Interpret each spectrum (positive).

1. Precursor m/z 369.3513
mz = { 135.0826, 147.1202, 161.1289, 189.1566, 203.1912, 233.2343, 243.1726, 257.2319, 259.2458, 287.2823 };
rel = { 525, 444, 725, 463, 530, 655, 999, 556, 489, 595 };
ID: Composition C27H45+; not identified further. This scan alone may not settle the call. Some main peaks are unassigned, so the spectrum may be mixed. It comes off at 1719 s.

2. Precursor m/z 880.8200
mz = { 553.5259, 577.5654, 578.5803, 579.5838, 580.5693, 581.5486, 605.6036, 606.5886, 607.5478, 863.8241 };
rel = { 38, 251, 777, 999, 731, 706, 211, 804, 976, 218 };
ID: Tentative composition C55H108NO6+. The selected precursor is its M+2 isotope peak. It comes off at 1726 s.

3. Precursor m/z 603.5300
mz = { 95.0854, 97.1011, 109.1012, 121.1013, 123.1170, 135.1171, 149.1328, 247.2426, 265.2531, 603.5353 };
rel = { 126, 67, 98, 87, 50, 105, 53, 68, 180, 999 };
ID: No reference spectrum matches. No formula scored well. Small ions: 149.1328 C11H17+, 135.1171 C10H15+, 123.1170 C9H15+, 121.1013 C9H13+, 109.1012 C8H13+, 97.1011 C7H13+, 95.0854 C7H11+. It comes off at 1731 s.

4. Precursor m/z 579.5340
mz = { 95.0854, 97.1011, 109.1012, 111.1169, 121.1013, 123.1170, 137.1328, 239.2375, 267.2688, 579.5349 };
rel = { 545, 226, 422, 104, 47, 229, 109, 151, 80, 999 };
ann = ["C7H11+", "C7H13+", "C8H13+", "C8H15+", "C9H13+", "C9H15+", "C10H17+", "C16H31O+", "C18H35O+", "C37H71O4+ precursor"]
ID: Tentative composition C37H71O4+. It comes off at 1728 s.

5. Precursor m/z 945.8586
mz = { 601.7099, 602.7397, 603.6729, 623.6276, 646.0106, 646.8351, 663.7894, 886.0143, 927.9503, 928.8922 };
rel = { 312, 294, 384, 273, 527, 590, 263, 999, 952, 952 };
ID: Tentative composition C59H113N2O6+. This ion alone may not settle the call. It comes off at 1726 s.

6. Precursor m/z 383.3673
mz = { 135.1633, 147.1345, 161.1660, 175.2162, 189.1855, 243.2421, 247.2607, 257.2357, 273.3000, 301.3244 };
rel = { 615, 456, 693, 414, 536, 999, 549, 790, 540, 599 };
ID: Composition C28H47+; not identified further. This scan alone may not settle the call. It comes off at 1731 s.

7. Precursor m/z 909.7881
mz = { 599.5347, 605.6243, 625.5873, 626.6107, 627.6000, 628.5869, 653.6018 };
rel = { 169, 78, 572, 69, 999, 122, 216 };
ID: Composition C57H106NaO6+; not identified further. This scan alone may not settle the call. It comes off at 1724 s.

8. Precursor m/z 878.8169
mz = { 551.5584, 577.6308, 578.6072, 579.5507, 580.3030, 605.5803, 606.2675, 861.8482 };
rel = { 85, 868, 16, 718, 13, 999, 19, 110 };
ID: Composition C55H108NO6+; not identified further. This scan alone may not settle the call. It comes off at 1723 s.

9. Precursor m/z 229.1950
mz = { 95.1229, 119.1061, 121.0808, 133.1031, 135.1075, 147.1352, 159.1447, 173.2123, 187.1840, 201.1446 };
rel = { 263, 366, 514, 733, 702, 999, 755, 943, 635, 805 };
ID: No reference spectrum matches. No formula scored well. Mass differences fit C2H2O to 187.1840. It comes off at 1718 s.

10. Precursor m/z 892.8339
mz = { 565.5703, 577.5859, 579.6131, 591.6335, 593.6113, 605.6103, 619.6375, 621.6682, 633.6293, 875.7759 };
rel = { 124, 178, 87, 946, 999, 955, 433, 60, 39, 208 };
ann = ["", "", "", "", "", "", "C42H83O2+", "", "", ""]
ID: Tentative composition C56H110NO6+. This scan alone may not settle the call. (p = 0.78). It comes off at 1740 s.

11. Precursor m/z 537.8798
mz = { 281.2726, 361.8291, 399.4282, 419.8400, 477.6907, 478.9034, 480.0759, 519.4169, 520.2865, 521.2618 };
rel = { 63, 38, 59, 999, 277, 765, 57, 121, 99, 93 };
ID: Likely inorganic or metal-containing ion. This scan alone may not settle the call. (p = 0.78). It comes off at 1737 s.

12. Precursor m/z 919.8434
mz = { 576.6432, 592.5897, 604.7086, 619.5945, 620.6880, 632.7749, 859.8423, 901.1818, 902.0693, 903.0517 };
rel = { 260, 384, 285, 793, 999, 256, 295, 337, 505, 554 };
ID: Tentative composition C57H111N2O6+. This ion alone may not settle the call. It comes off at 1728 s.

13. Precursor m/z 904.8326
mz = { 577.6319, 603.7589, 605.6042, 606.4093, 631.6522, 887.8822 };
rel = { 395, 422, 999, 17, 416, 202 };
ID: Composition C57H110NO6+; not identified further. This scan alone may not settle the call. It comes off at 1721 s.

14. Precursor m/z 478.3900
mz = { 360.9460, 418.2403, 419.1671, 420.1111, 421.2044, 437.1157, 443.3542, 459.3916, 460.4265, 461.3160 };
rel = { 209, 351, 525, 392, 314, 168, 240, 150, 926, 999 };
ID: Tentative composition C29H52NO4+. This scan alone may not settle the call. It comes off at 1745 s.

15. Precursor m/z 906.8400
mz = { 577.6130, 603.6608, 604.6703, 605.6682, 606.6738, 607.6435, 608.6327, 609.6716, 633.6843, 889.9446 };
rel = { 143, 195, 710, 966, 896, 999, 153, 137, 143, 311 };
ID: Tentative composition C57H110NO6+. The selected precursor is its M+2 isotope peak. It comes off at 1733 s.

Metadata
Source: Homo sapiens
MS platform: LTQ Velos ETD
This injection: clinical group: undiagnosed disease network participant (proband or relative); method: LC-MS/MS lipidomics positive mode; material: blood plasma
Data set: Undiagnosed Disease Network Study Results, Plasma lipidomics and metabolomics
